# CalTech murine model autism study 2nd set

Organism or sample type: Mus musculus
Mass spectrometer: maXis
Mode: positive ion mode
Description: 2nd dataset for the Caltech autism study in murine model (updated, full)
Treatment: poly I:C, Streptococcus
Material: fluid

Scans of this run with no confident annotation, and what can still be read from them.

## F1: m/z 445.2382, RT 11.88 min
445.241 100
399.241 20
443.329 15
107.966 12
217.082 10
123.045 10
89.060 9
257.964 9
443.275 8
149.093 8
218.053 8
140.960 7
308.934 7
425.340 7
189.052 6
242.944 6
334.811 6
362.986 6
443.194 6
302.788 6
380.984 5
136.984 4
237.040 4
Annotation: No confident match or formula.

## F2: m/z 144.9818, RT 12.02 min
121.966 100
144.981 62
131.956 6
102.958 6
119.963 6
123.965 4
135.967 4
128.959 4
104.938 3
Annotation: Likely formula C2H6ClO3P ([M+H]+, ion C2H7ClO3P+). Some main peaks are unassigned, so the spectrum may be mixed.

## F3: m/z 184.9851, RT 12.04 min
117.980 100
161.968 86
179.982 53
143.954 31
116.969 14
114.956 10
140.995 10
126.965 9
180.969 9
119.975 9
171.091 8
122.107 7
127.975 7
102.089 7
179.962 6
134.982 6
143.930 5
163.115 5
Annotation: Likely inorganic or metal-containing ion.

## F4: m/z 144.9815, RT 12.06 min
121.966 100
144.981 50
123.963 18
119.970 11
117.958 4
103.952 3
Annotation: Likely inorganic or metal-containing ion.

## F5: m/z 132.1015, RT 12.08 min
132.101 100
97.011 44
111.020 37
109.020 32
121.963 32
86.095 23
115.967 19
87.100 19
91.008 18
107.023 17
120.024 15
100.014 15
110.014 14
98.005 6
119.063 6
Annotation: Composition C6H14NO2+; not identified further. This scan alone may not settle the call. Some main peaks are unassigned, so the spectrum may be mixed.

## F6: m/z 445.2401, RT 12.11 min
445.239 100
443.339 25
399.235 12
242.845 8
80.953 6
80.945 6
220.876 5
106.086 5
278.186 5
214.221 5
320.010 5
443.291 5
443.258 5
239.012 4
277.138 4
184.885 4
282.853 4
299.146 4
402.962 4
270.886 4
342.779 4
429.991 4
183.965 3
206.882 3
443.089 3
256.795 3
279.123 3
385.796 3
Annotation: Neutral losses: CH2O2 to 399.235.

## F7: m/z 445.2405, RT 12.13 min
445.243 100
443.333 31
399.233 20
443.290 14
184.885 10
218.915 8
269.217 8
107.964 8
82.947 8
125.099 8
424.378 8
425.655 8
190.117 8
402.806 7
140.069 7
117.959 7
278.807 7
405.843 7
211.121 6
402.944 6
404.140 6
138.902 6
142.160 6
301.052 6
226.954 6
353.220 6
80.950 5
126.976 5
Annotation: Neutral losses: CH2O2 to 399.233.

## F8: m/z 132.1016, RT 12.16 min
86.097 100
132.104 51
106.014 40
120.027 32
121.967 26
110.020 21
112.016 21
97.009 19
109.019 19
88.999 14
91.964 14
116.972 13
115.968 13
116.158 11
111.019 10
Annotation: Neutral losses: CH2O2 to 86.097.

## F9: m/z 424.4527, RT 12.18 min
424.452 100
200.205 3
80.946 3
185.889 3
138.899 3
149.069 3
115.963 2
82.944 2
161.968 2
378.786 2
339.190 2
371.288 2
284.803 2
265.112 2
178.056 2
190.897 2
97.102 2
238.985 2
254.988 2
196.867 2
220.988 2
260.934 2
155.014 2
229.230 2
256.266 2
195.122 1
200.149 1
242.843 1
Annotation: Tentative composition C28H58NO+. This scan alone may not settle the call.

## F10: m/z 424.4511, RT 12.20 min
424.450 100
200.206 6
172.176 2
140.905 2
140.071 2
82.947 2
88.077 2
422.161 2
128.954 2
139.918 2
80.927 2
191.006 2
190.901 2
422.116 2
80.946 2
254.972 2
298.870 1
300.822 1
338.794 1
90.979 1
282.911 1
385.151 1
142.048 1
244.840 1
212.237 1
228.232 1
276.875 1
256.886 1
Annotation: Tentative composition C28H58NO+. This scan alone may not settle the call.

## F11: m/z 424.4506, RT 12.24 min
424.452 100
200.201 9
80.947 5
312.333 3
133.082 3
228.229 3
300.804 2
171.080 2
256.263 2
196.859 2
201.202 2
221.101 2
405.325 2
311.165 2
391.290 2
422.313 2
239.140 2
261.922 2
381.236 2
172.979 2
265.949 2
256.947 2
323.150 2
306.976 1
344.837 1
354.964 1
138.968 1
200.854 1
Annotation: Tentative composition C28H58NO+. This scan alone may not settle the call.

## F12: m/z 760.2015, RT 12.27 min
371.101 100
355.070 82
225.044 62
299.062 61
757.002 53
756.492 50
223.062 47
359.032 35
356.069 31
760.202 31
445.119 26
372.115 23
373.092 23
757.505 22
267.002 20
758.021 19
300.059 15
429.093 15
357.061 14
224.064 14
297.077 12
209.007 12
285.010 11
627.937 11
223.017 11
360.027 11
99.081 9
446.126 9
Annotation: Likely siloxane background ion. This scan alone may not settle the call.

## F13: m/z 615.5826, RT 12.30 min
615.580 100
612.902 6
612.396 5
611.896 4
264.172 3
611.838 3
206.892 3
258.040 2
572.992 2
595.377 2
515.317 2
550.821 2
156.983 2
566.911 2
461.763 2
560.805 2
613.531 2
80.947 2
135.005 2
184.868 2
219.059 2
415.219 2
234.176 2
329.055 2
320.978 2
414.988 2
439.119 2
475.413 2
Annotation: Composition C38H76N2NaO2+; not identified further. This ion alone may not settle the call.

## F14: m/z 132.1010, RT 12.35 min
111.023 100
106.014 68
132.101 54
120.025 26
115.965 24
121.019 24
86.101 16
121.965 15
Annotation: Composition C6H14NO2+; not identified further. Some main peaks are unassigned, so the spectrum may be mixed.

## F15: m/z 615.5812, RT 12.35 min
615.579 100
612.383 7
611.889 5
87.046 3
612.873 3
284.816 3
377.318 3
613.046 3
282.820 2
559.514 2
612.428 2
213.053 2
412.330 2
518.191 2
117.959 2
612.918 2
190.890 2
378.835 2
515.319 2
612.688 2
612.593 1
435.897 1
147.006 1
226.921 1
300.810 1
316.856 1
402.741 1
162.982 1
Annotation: Composition C38H76N2NaO2+; not identified further. This ion alone may not settle the call.
